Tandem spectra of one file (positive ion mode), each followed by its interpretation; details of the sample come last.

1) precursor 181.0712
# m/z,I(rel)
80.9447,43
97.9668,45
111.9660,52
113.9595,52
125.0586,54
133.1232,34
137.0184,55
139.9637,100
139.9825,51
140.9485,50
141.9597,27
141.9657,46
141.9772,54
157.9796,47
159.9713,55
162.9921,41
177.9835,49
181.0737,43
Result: Ion formula probably C7H9N4O2+. The call may need more than this one scan. Much of the strong signal is not assigned to this ion. tR 1.6 min.

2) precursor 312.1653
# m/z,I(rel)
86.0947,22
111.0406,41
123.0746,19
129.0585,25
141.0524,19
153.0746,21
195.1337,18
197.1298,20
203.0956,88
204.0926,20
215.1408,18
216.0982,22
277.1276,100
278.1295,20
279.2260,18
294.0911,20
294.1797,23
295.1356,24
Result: Neutral losses: H2O + NH3 to 277.1276. No confident formula. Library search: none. tR 2.0 min.

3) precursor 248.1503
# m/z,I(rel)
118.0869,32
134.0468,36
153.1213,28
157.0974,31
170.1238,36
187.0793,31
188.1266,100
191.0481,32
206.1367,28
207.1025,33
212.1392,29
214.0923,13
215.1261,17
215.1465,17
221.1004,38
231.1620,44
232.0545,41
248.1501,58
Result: Ion formula probably C11H22NO5+. This scan alone may not settle the call. Much of the strong signal is not assigned to this ion. tR 2.5 min.

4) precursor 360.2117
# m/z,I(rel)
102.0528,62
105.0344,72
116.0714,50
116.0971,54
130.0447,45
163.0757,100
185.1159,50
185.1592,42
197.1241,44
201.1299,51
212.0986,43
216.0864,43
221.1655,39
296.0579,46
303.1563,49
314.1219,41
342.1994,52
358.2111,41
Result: Neutral losses: H2O to 342.1994. Fragments with one fitting formula: 116.0714 C5H10NO2+. No confident formula. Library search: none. tR 2.5 min.

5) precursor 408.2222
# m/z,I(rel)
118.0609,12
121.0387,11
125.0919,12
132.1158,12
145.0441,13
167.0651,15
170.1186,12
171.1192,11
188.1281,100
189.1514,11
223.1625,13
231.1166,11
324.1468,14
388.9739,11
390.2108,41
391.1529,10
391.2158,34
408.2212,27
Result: Neutral losses: H2O to 390.2108. Fragments with one fitting formula: 170.1186 C9H16NO2+. No confident formula. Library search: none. tR 2.9 min.

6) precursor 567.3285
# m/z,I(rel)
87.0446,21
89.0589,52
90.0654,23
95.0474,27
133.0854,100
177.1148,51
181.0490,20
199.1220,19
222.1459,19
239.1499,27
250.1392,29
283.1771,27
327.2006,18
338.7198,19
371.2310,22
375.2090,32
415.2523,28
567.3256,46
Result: Fragments with one fitting formula: 89.0589 C4H9O2+, 87.0446 C4H7O2+. Possible markers: 89.0589 (polyethylene glycol unit). No confident formula. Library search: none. tR 3.5 min.

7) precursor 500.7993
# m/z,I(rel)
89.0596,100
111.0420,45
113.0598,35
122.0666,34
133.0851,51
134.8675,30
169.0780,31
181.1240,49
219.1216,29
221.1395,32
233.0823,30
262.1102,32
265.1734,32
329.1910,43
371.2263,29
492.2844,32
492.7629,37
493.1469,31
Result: Fragments with one fitting formula: 89.0596 C4H9O2+. Possible markers: 89.0596 (polyethylene glycol unit). No confident formula. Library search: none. tR 3.5 min.

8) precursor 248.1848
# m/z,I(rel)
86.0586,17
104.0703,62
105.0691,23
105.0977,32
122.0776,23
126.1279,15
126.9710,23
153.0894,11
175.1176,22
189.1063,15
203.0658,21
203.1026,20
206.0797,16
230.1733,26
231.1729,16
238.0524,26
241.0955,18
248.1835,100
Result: Neutral losses: H2O to 230.1733. Fragments with one fitting formula: 126.1279 C8H16N+, 104.0703 C4H10NO2+, 86.0586 C4H8NO+. No confident formula. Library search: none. tR 3.5 min.

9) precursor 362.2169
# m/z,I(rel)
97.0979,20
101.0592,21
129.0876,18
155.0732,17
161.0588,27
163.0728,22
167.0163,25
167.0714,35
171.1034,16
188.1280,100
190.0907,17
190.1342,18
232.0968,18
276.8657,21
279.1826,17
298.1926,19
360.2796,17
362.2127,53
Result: No confident formula. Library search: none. tR 3.8 min.

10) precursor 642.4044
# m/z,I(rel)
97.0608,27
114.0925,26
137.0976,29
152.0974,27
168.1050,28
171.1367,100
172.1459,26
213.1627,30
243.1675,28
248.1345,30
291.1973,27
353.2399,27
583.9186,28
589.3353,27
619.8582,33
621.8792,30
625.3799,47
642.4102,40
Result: Neutral losses: NH3 to 625.3799. Fragments with one fitting formula: 114.0925 C6H12NO+. No confident formula. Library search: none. tR 5.1 min.

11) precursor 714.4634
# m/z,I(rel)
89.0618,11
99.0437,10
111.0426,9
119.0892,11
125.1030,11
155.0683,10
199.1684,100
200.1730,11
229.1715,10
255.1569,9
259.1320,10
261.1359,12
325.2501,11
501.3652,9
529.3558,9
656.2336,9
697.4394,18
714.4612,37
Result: Ion formula probably C34H68NO14+. tR 5.8 min.
Fragment ions: m/z 714.4612 C34H68NO14+ precursor; m/z 697.4394 C34H65O14+ (NH3 lost); m/z 529.3558 C25H53O11+; m/z 325.2501 C23H33O+; m/z 259.1320 C16H19O3+; m/z 255.1569 C14H23O4+; m/z 199.1684 C12H23O2+; m/z 111.0426 C6H7O2+; m/z 99.0437 C5H7O2+

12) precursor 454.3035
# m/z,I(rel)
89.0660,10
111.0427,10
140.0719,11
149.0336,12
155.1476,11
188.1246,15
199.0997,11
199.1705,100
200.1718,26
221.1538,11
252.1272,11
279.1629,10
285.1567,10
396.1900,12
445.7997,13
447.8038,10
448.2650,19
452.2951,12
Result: Fragments with one fitting formula: 140.0719 C7H10NO2+. No confident formula. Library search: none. tR 5.8 min.

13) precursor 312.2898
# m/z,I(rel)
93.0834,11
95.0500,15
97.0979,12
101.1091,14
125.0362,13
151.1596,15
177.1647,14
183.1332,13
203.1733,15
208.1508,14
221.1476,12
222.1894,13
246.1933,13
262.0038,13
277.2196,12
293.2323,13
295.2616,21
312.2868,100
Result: Ion formula probably C19H38NO2+. Much of the strong signal is not assigned to this ion. tR 6.1 min.

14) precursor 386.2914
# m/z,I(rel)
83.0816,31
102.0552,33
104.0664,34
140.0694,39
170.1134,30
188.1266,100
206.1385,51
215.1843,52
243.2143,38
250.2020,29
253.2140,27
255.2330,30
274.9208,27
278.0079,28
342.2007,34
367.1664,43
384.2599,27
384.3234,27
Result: Fragments with one fitting formula: 102.0552 C4H8NO2+. No confident formula. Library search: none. tR 6.1 min.

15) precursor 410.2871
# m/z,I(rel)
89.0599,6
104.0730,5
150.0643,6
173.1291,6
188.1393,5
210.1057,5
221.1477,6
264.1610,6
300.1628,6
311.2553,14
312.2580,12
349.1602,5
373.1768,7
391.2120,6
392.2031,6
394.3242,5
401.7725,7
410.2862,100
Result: Fragments with one fitting formula: 89.0599 C4H9O2+. Possible markers: 89.0599 (polyethylene glycol unit). No confident formula. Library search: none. tR 6.6 min.

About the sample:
Species: Homo sapiens
Mass spectrometer: maXis
This injection: material: skin swab, Face; clinical group: healthy; time: week 9; treatment: personal products resumed; method: C18 positive ESI, maXis Q-TOF
Study: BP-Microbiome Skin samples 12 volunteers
